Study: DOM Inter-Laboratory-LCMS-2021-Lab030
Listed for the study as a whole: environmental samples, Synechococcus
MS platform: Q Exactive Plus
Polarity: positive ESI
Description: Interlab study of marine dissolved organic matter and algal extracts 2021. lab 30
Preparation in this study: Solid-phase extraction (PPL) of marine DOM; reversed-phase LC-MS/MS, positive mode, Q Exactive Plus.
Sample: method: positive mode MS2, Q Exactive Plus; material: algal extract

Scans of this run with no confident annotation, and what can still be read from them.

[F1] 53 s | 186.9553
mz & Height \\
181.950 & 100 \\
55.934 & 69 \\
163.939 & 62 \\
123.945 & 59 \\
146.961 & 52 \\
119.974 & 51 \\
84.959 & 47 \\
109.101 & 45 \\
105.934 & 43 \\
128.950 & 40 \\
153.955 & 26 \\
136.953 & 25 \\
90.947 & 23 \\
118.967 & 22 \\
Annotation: Reads as inorganic or metal-containing ion. (p = 0.80)

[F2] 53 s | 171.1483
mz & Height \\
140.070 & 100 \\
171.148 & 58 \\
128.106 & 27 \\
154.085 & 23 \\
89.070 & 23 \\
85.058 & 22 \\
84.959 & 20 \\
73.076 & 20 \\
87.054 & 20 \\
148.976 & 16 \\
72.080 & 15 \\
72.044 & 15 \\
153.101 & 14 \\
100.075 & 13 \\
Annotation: Ion formula probably C9H19N2O+. The call may need more than this one scan.

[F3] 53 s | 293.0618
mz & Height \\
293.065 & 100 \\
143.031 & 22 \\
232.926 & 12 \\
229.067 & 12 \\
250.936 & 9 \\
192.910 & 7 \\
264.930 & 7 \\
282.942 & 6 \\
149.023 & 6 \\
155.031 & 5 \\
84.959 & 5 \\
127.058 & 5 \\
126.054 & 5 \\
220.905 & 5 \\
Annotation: Small ions: 126.054 C6H8NO2+. No confident formula. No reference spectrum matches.

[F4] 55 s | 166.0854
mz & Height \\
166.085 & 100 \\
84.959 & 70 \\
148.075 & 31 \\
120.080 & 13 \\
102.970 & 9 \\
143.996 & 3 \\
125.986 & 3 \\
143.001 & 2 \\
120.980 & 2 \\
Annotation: Precursor loses H2O to 148.075, CH2O2 to 120.080. Peaks explained: 148.075 C9H10NO+, 120.080 C8H10N+. Composition C9H12NO2+; not identified further.

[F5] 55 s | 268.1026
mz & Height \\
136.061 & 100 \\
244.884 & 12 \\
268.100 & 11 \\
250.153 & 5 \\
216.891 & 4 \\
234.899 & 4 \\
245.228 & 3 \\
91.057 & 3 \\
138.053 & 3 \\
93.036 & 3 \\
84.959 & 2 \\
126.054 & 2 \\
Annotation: Precursor loses C5H8O4 to 136.061. Likely Adenosine, Nc1ncnc2c1ncn2C1OC(CO)C(O)C1O or a close isomer (C10H13N5O4, [M+H]+). (p = 0.71).
Candidates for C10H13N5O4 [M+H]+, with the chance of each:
Adenosine, Nc1ncnc2c1ncn2C1OC(CO)C(O)C1O: 0.37
not listed: 0.63

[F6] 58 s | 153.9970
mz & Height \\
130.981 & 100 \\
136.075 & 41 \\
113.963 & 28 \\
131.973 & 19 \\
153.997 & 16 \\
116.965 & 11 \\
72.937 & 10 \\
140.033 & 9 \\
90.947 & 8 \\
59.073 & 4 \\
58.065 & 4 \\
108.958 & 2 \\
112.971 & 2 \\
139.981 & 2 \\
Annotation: Reads as inorganic or metal-containing ion. (p = 0.80)

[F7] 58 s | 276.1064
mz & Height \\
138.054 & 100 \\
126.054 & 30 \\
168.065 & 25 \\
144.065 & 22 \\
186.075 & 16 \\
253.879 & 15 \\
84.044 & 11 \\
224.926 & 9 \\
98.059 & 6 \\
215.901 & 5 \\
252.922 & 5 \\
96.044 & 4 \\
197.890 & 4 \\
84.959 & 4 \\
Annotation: Precursor loses C5H8O4 to 144.065. Fragment formulas: 168.065 C8H10NO3+, 138.054 C7H8NO2+, 126.054 C6H8NO2+. [M+H-H2O]+ of C11H19NO8, probably N-Acetylmuramic Acid, CC(=O)NC1C(O)OC(CO)C(O)C1OC(C)C(=O)O. Class: Organooxygen compounds. (p = 0.75).
Candidates, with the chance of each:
N-Acetylmuramic Acid, CC(=O)NC1C(O)OC(CO)C(O)C1OC(C)C(=O)O as [M+H-H2O]+: 0.75
CC(O)=NC1C2OCC(O2)C(O)C1OC(C)C(=O)O as [M+H]+: 0.13
not listed: 0.12

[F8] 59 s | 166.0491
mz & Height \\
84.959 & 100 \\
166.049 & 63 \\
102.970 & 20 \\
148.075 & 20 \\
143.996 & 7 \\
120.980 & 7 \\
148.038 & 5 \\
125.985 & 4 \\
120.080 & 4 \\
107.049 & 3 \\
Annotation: Reads as calcium adduct ion (CaC2H12N3O3+). (p = 0.59)

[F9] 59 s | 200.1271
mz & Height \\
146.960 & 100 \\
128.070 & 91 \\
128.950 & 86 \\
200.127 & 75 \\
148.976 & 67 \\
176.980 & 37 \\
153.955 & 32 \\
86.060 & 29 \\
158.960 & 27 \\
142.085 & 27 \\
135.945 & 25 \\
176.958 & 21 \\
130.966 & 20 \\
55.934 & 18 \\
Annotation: Ion formula probably C10H18NO3+. The call may need more than this one scan. Much of the strong signal is not assigned to this ion.

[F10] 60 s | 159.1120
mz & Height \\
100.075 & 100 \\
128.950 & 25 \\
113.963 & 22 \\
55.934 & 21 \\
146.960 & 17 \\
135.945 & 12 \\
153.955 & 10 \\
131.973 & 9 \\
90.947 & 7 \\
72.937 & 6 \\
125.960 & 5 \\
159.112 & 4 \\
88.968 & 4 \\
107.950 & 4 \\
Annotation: Likely formula C7H14N2O2 ([M+H]+, ion C7H15N2O2+). (p = 0.77)

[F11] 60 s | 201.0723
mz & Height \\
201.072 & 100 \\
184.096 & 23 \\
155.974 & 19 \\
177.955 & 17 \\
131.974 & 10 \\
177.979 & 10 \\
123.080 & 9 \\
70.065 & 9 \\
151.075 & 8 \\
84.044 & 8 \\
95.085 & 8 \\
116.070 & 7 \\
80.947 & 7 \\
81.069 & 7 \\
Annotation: Small ions: 70.065 C4H8N+. No confident formula. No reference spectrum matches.

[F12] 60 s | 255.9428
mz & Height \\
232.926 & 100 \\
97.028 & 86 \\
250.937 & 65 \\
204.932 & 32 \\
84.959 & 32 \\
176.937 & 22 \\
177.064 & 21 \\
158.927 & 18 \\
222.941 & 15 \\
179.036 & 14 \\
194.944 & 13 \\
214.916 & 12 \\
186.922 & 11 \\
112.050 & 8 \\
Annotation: Reads as inorganic or metal-containing ion. (p = 0.80)

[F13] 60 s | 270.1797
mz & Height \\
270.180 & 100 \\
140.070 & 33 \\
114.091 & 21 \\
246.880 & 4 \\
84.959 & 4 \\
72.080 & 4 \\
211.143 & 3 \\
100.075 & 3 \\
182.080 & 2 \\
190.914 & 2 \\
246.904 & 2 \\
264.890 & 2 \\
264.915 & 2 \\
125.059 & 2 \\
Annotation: Peaks explained: 140.070 C7H10NO2+, 114.091 C6H12NO+. Likely formula C13H23N3O3 ([M+H]+, ion C13H24N3O3+). (p = 0.84)

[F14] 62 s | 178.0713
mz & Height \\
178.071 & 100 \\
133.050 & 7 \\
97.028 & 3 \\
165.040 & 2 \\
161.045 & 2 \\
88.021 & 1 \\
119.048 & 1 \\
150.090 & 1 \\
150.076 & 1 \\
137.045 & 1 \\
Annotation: Precursor loses NH3 to 161.045, CH3NO to 133.050. Fragments: 161.045 C7H5N4O+, 133.050 C6H5N4+. Likely formula C7H7N5O ([M+H]+, ion C7H8N5O+). (p = 0.75)

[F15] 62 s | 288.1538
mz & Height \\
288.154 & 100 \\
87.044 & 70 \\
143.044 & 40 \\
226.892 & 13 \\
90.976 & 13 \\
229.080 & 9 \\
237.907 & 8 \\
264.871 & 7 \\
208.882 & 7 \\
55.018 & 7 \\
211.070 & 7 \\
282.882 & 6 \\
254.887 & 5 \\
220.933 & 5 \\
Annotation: Precursor loses C3H9N to 229.080. Small ions: 143.044 C5H7N2O3+, 87.044 C4H7O2+, 55.018 C3H3O+. No confident formula. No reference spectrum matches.

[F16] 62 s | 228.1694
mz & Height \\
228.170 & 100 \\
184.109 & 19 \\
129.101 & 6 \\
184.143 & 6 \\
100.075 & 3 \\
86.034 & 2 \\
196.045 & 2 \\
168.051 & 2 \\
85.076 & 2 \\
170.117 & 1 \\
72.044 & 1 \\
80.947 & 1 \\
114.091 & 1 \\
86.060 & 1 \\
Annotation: Small ions: 170.117 C9H16NO2+, 129.101 C6H13N2O+, 100.075 C5H10NO+, 85.076 C4H9N2+, 72.044 C3H6NO+. No confident formula. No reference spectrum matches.

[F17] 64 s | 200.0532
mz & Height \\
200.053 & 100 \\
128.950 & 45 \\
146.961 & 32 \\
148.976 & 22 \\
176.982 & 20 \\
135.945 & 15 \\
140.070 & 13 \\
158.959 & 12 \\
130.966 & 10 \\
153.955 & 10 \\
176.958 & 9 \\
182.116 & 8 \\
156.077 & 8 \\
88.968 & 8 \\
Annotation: Composition C7H7N5NaO+; not identified further. Another ion of the same compound would help confirm this.

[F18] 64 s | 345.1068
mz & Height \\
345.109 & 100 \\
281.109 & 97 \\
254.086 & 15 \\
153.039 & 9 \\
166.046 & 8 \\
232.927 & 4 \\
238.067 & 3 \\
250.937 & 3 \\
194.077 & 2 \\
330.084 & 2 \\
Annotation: Candidate ion formulas, none certain: C18H21N2OS2+ (score 0.23, explains 58%). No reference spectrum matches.

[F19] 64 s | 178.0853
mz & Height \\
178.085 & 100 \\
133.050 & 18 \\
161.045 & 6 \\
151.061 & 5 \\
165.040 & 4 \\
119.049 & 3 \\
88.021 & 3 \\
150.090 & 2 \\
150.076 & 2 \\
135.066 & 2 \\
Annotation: Precursor loses CO to 150.090. Fragment formulas: 150.090 C9H12NO+, 119.049 C8H7O+. Likely formula C10H11NO2 ([M+H]+, ion C10H12NO2+).

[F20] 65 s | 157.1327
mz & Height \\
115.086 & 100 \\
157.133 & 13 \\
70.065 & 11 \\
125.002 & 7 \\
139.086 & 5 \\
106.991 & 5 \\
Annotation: Precursor loses C3H6 to 115.086. Peaks explained: 115.086 C5H11N2O+, 70.065 C4H8N+. Likely formula C8H16N2O ([M+H]+, ion C8H17N2O+). (p = 0.86)

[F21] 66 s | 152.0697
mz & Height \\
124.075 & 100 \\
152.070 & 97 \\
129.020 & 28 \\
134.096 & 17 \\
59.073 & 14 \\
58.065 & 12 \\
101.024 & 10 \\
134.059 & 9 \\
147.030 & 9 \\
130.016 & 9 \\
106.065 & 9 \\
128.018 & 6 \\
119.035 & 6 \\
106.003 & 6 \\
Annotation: Precursor loses CO to 124.075. Composition C8H10NO2+; not identified further. A better scan would help confirm this. (p = 0.92)

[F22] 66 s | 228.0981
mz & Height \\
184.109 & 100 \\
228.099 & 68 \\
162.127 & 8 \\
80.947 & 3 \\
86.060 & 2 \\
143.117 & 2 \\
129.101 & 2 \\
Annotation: Precursor loses CO2 to 184.109. Likely formula C12H15NO2 ([M+Na]+, ion C12H15NNaO2+). Another ion of the same compound would help confirm this. (p = 0.79)

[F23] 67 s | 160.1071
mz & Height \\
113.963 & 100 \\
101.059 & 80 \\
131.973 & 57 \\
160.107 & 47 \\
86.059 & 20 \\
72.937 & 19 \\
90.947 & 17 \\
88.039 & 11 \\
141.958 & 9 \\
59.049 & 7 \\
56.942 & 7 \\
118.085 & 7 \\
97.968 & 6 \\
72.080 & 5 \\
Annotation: Fragment formulas: 101.059 C5H9O2+, 88.039 C3H6NO2+, 86.059 C4H8NO+. Likely formula C6H13N3O2 ([M+H]+, ion C6H14N3O2+). Much of the strong signal is not assigned to this ion.

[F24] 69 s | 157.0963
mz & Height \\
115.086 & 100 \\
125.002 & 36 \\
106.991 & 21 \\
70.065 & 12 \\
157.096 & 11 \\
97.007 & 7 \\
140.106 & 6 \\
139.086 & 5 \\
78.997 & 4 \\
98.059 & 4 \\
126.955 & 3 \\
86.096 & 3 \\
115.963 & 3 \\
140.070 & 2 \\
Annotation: Precursor loses C2H2O to 115.086. Assigned ions: 139.086 C7H11N2O+, 115.086 C5H11N2O+, 70.065 C4H8N+. Likely formula C7H12N2O2 ([M+H]+, ion C7H13N2O2+). (p = 0.90)

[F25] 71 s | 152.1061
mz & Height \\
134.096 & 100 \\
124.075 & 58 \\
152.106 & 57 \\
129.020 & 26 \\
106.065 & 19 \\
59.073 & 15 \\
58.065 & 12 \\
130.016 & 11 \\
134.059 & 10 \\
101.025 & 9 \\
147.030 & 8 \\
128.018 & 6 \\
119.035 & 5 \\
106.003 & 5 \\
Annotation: Precursor loses H2O to 134.096, C2H4 to 124.075, C2H6O to 106.065. Fragment formulas: 134.096 C9H12N+, 124.075 C7H10NO+, 106.065 C7H8N+. Likely formula C9H13NO ([M+H]+, ion C9H14NO+). (p = 0.74)

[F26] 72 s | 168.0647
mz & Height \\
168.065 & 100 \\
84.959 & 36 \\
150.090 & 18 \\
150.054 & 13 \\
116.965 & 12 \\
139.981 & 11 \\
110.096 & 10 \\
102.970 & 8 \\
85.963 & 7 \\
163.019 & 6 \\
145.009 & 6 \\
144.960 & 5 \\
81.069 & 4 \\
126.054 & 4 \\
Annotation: Precursor loses H2O to 150.054, C2H2O to 126.054. Assigned ions: 150.054 C8H8NO2+, 126.054 C6H8NO2+, 81.069 C6H9+. Likely formula C8H9NO3 ([M+H]+, ion C8H10NO3+).

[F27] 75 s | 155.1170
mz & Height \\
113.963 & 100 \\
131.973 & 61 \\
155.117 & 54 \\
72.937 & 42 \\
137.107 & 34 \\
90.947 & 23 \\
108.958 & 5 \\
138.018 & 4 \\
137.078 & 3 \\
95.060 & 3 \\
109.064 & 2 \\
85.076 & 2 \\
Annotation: Precursor loses H2O to 137.107. Ion formula probably C8H15N2O+. Another ion of the same compound would help confirm this. Much of the strong signal is not assigned to this ion.

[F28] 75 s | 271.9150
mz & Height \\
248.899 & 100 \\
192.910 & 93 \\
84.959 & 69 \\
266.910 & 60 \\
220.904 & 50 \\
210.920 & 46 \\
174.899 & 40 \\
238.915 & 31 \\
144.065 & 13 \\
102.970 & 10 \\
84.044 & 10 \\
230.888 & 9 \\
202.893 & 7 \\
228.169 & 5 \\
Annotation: Reads as inorganic or metal-containing ion. (p = 0.80)

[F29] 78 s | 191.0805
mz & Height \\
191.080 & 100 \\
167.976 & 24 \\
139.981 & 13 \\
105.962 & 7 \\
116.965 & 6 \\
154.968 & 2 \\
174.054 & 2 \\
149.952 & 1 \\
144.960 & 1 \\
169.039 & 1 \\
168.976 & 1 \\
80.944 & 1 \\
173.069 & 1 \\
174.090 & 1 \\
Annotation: Reads as inorganic or metal-containing ion. A better scan would help confirm this. (p = 0.78)
